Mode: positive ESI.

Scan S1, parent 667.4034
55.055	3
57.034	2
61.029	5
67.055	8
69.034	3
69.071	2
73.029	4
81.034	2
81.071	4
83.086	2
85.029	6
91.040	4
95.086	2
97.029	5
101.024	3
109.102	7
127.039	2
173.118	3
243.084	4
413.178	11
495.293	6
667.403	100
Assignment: Small ions: 173.118 C9H17O3+, 127.039 C6H7O3+, 109.102 C8H13+, 101.024 C4H5O3+, 97.029 C5H5O2+, 91.040 C3H7O3+. CE 27.5.

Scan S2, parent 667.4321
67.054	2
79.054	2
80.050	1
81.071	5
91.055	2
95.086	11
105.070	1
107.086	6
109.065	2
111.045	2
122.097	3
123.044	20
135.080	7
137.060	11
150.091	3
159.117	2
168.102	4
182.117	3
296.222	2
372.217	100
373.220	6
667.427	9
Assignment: Tentative formulas, best first: C39H59N2O7+ (score 0.27, explains 88%). Small ions: 137.060 C8H9O2+, 135.080 C9H11O+, 123.044 C7H7O2+, 107.086 C8H11+, 95.086 C7H11+. CE 27.5.

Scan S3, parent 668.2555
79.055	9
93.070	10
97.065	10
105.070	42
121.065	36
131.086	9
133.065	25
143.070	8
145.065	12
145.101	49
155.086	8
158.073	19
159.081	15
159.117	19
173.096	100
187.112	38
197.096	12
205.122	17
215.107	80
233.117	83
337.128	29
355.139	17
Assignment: Ion C31H42NO15+, likely [M+NH4]+ of C31H38O15; structure open. CE 27.5.
Fragment ions: 355.139 C17H23O8+ | 337.128 C17H21O7+ | 233.117 C14H17O3+ | 215.107 C14H15O2+ | 205.122 C13H17O2+ | 197.096 C14H13O+ | 187.112 C13H15O+ | 173.096 C12H13O+ | 159.117 C12H15+ | 159.081 C11H11O+ | 158.073 C11H10O+• | 155.086 C12H11+ | 145.101 C11H13+ | 145.065 C10H9O+ | 143.070 C7H11O3+ | 133.065 C9H9O+ | 131.086 C10H11+ | 121.065 C8H9O+ | 105.070 C8H9+ | 97.065 C6H9O+ | 93.070 C7H9+ | 79.055 C6H7+

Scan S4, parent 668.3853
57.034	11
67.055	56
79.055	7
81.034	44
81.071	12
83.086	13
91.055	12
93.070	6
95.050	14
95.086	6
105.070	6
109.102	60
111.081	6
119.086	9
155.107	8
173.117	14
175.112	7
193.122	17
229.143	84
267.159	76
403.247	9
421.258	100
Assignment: Ion C31H58NO14+, likely [M+NH4]+ of C31H54O14; structure open. CE 27.5.
Fragment ions: 267.159 C15H23O4+ | 229.143 C12H21O4+ | 193.122 C12H17O2+ | 175.112 C12H15O+ | 173.117 C9H17O3+ | 155.107 C9H15O2+ | 119.086 C9H11+ | 111.081 C7H11O+ | 109.102 C8H13+ | 105.070 C8H9+ | 95.086 C7H11+ | 95.050 C6H7O+ | 93.070 C7H9+ | 91.055 C7H7+ | 83.086 C6H11+ | 81.071 C6H9+ | 81.034 C5H5O+ | 79.055 C6H7+ | 67.055 C5H7+ | 57.034 C3H5O+

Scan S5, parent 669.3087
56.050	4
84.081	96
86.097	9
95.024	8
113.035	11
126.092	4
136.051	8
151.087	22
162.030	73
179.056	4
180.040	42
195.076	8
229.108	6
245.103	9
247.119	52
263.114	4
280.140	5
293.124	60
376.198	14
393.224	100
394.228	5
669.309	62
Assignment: Tentative formulas, best first: C29H45N6O12+ (score 0.09, explains 98%). Small ions: 151.087 C8H11N2O+, 113.035 C4H5N2O2+, 95.024 C4H3N2O+, 86.097 C5H12N+, 84.081 C5H10N+. Commonly read as 84.081 (lysine or pipecolate immonium), though other structures fit. CE 27.5.

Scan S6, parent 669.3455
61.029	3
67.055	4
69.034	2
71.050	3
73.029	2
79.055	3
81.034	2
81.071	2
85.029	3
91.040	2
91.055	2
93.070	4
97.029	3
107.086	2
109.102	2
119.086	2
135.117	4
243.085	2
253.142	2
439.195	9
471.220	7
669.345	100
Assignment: Ion C32H54NaO13+, likely [M+Na]+ of C32H54O13; structure open. CE 27.5.
Fragment ions: 669.345 C32H54NaO13+ precursor | 471.220 C21H36NaO10+ | 439.195 C20H32NaO9+ | 253.142 C12H22NaO4+ | 243.085 C9H16NaO6+ | 135.117 C10H15+ | 119.086 C9H11+ | 109.102 C8H13+ | 107.086 C8H11+ | 97.029 C5H5O2+ | 93.070 C7H9+ | 91.055 C7H7+ | 91.040 C3H7O3+ | 85.029 C4H5O2+ | 81.071 C6H9+ | 81.034 C5H5O+ | 79.055 C6H7+ | 73.029 C3H5O2+ | 71.050 C4H7O+ | 69.034 C4H5O+ | 67.055 C5H7+ | 61.029 C2H5O2+

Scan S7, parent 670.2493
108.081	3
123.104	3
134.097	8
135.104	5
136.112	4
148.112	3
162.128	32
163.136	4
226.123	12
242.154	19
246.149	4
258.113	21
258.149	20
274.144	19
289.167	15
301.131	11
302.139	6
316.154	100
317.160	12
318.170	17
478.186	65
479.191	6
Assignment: Tentative formulas, best first: C34H40NO13+ (score 0.53, explains 100%). Under C34H40NO13+: main product ions: 478.186 C27H28NO7+, 318.170 C18H24NO4+, 316.154 C18H22NO4+, 302.139 C17H20NO4+, 274.144 C16H20NO3+, 258.149 C16H20NO2+, 258.113 C15H16NO3+, 242.154 C16H20NO+, 226.123 C15H16NO+, 162.128 C11H16N+. CE 27.5.

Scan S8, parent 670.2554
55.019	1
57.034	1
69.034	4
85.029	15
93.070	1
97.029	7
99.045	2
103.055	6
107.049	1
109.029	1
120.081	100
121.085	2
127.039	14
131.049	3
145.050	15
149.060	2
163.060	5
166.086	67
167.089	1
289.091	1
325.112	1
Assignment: Tentative formulas, best first: C27H44NO18+ (score 0.88, explains 82%). The first would be C27H40O18 as [M+NH4]+. Under C27H44NO18+: main product ions: 166.086 C9H12NO2+, 163.060 C6H11O5+, 145.050 C6H9O4+, 127.039 C6H7O3+, 103.055 C8H7+, 97.029 C5H5O2+, 85.029 C4H5O2+, 69.034 C4H5O+. CE 27.5.

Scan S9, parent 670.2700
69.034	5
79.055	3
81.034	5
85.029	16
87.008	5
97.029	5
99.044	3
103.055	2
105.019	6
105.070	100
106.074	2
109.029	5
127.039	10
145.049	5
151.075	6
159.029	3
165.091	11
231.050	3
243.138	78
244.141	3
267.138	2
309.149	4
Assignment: Tentative formulas, best first: C31H44NO15+ (score 0.63, explains 87%). The first would be C31H40O15 as [M+NH4]+. Under C31H44NO15+: assigned ions: 309.149 C20H21O3+, 243.138 C16H19O2+, 165.091 C10H13O2+, 151.075 C9H11O2+, 145.049 C6H9O4+, 127.039 C6H7O3+, 109.029 C6H5O2+, 105.070 C8H9+, 105.019 C3H5O4+, 97.029 C5H5O2+, 87.008 C3H3O3+, 85.029 C4H5O2+, 81.034 C5H5O+, 69.034 C4H5O+. CE 27.5.

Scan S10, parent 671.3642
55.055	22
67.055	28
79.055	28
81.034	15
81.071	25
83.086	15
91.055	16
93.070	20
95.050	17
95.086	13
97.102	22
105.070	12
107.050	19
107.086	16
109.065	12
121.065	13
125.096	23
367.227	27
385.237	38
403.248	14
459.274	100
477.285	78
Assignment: Ion C34H55O13+, likely [M+H]+ of C34H54O13; structure open. CE 27.5.
Fragment ions: 477.285 C27H41O7+ | 459.274 C27H39O6+ | 403.248 C24H35O5+ | 385.237 C24H33O4+ | 367.227 C24H31O3+ | 125.096 C8H13O+ | 121.065 C8H9O+ | 109.065 C7H9O+ | 107.086 C8H11+ | 107.050 C7H7O+ | 105.070 C8H9+ | 97.102 C7H13+ | 95.086 C7H11+ | 95.050 C6H7O+ | 93.070 C7H9+ | 91.055 C7H7+ | 83.086 C6H11+ | 81.071 C6H9+ | 81.034 C5H5O+ | 79.055 C6H7+ | 67.055 C5H7+ | 55.055 C4H7+

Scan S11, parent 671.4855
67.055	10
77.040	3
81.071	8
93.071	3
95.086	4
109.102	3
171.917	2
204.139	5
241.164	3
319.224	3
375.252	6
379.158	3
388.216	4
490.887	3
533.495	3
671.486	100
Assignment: Ion C39H68NaO7+, likely [M+Na]+ of C39H68O7; structure open. CE 27.5.
Structure candidates for C39H68O7 [M+Na]+, most likely first: Uvaricin, CCCCCCCCCCC(OC(C)=O)C1CCC(C2CCC(C(O)CCCCCCCCCCCCC3=CC(C)OC3=O)O2)O1 38% | not listed 62%
Fragment ions: 671.486 C39H68NaO7+ precursor | 375.252 C23H35O4+ | 319.224 C18H32NaO3+ | 109.102 C8H13+ | 95.086 C7H11+ | 93.071 C7H9+ | 81.071 C6H9+ | 67.055 C5H7+

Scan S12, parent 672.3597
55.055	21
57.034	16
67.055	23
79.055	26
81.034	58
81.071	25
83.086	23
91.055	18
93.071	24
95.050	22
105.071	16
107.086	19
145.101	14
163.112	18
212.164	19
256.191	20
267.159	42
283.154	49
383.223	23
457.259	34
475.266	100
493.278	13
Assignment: The ion is C33H54NO13+. CE 27.5.
Fragment ions: 283.154 C15H23O5+ | 267.159 C15H23O4+ | 256.191 C14H26NO3+ | 212.164 C12H22NO2+ | 163.112 C11H15O+ | 145.101 C11H13+ | 107.086 C8H11+ | 105.071 C8H9+ | 95.050 C6H7O+ | 93.071 C7H9+ | 91.055 C7H7+ | 83.086 C6H11+ | 81.071 C6H9+ | 81.034 C5H5O+ | 79.055 C6H7+ | 67.055 C5H7+ | 57.034 C3H5O+ | 55.055 C4H7+

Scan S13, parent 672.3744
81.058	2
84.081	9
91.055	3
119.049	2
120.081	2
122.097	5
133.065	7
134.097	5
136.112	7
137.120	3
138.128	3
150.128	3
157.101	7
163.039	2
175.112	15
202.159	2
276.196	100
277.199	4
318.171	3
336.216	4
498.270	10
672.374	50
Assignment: Tentative formulas, best first: C37H54NO10+ (score 0.72, explains 93%). Under C37H54NO10+: fragment formulas: 498.270 C25H40NO9+, 336.216 C19H30NO4+, 276.196 C17H26NO2+, 175.112 C12H15O+, 157.101 C12H13+, 133.065 C9H9O+. CE 27.5.

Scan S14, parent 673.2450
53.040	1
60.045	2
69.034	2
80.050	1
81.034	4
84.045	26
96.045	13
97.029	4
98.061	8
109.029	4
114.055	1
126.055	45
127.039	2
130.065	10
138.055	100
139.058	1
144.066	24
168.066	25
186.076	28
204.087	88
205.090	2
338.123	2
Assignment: Tentative formulas, best first: C29H41N2O16+ (score 0.30, explains 83%). Small ions: 168.066 C8H10NO3+, 144.066 C6H10NO3+, 138.055 C7H8NO2+, 130.065 C9H8N+, 126.055 C6H8NO2+, 98.061 C5H8NO+, 96.045 C5H6NO+. CE 27.5.

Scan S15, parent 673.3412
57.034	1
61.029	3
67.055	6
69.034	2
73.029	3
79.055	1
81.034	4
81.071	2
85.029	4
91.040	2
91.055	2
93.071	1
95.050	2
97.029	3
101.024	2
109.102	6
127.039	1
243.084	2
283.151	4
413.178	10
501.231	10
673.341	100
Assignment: Ion C31H54NaO14+, likely [M+Na]+ of C31H54O14; structure open. CE 27.5.
Fragment ions: 673.341 C31H54NaO14+ precursor | 501.231 C22H38NaO11+ | 413.178 C18H30NaO9+ | 283.151 C13H24NaO5+ | 243.084 C9H16NaO6+ | 127.039 C6H7O3+ | 109.102 C8H13+ | 101.024 C4H5O3+ | 97.029 C5H5O2+ | 95.050 C6H7O+ | 93.071 C7H9+ | 91.055 C7H7+ | 91.040 C3H7O3+ | 85.029 C4H5O2+ | 81.071 C6H9+ | 81.034 C5H5O+ | 79.055 C6H7+ | 73.029 C3H5O2+ | 69.034 C4H5O+ | 67.055 C5H7+ | 61.029 C2H5O2+ | 57.034 C3H5O+

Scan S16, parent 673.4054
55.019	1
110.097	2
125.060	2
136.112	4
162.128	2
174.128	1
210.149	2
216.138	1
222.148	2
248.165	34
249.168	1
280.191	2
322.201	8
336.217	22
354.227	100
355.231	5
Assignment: Tentative formulas, best first: C37H57N2O9+ (score 0.33, explains 94%). CE 27.5.

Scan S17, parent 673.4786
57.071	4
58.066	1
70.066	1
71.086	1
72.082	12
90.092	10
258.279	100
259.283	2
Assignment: Tentative formulas, best first: C39H65N2O7+ (score 0.30, explains 48%). CE 27.5.

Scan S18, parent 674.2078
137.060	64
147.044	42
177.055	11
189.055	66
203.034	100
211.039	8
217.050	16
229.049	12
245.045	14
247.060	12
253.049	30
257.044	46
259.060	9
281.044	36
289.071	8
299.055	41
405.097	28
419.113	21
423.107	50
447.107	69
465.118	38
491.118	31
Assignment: Ion C32H36NO15+, likely [M+NH4]+ of C32H32O15; structure open. CE 27.5.
Fragment ions: 491.118 C23H23O12+ | 465.118 C25H21O9+ | 447.107 C25H19O8+ | 423.107 C23H19O8+ | 419.113 C24H19O7+ | 405.097 C23H17O7+ | 299.055 C16H11O6+ | 289.071 C15H13O6+ | 281.044 C16H9O5+ | 259.060 C14H11O5+ | 257.044 C14H9O5+ | 253.049 C15H9O4+ | 247.060 C13H11O5+ | 245.045 C13H9O5+ | 229.049 C13H9O4+ | 217.050 C12H9O4+ | 211.039 C13H7O3+ | 203.034 C11H7O4+ | 189.055 C11H9O3+ | 177.055 C10H9O3+ | 147.044 C9H7O2+ | 137.060 C8H9O2+

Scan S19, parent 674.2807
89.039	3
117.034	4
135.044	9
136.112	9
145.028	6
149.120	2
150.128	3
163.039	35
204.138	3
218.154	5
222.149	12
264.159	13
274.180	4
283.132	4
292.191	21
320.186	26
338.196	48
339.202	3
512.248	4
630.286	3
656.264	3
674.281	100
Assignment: Tentative formulas, best first: C34H44NO13+ (score 0.55, explains 88%). Under C34H44NO13+: peaks explained: 512.248 C25H38NO10+, 338.196 C18H28NO5+, 320.186 C18H26NO4+, 292.191 C17H26NO3+, 274.180 C17H24NO2+, 264.159 C15H22NO3+, 222.149 C13H20NO2+, 218.154 C14H20NO+, 204.138 C13H18NO+, 163.039 C9H7O3+, 150.128 C10H16N+, 145.028 C9H5O2+, 135.044 C8H7O2+, 117.034 C8H5O+, 89.039 C7H5+. CE 27.5.

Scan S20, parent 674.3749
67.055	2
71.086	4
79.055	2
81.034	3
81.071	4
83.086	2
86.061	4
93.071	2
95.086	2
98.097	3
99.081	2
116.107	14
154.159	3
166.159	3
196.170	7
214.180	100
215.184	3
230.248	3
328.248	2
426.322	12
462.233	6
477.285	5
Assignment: Tentative formulas, best first: C33H56NO13+ (score 0.58, explains 68%). Under C33H56NO13+: fragment formulas: 477.285 C27H41O7+, 462.233 C21H36NO10+, 426.322 C24H44NO5+, 214.180 C12H24NO2+, 196.170 C12H22NO+, 71.086 C5H11+. CE 27.5.

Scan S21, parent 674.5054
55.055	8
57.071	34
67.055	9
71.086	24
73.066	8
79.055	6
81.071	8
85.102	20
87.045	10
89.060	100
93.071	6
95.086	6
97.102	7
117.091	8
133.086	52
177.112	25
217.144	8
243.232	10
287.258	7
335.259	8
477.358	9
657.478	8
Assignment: Tentatively CCCCCCCCCCCOCCOCCOCCOCCOCCOCCOCCOCCOCCOCCOCCO or a related isomer (C33H68O12, [M+NH4]+). Class: Organooxygen compounds. CE 27.5.
Structure candidates for C33H68O12 [M+NH4]+, most likely first: CCCCCCCCCCCOCCOCCOCCOCCOCCOCCOCCOCCOCCOCCOCCO 62% | not listed 38%
Fragment ions: 657.478 C33H69O12+ (NH3 lost) | 335.259 C21H35O3+ | 287.258 C17H35O3+ | 243.232 C15H31O2+ | 217.144 C11H21O4+ | 177.112 C8H17O4+ | 133.086 C6H13O3+ | 117.091 C6H13O2+ | 97.102 C7H13+ | 95.086 C7H11+ | 93.071 C7H9+ | 89.060 C4H9O2+ | 87.045 C4H7O2+ | 85.102 C6H13+ | 81.071 C6H9+ | 79.055 C6H7+ | 73.066 C4H9O+ | 71.086 C5H11+ | 67.055 C5H7+ | 57.071 C4H9+ | 55.055 C4H7+

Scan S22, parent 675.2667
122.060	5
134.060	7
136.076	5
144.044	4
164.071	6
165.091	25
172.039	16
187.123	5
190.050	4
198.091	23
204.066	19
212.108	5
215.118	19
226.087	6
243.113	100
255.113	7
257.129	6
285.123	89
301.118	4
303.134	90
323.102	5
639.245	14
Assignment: Tentative formulas, best first: C35H39N4O10+ (score 0.13, explains 97%). Precursor loses 2 H2O to 639.245. Small ions: 165.091 C10H13O2+, 136.076 C8H10NO+, 122.060 C7H8NO+. CE 27.5.

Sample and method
Species named by the depositors: Stemona japonica
Acquired on: Q Exactive
Project: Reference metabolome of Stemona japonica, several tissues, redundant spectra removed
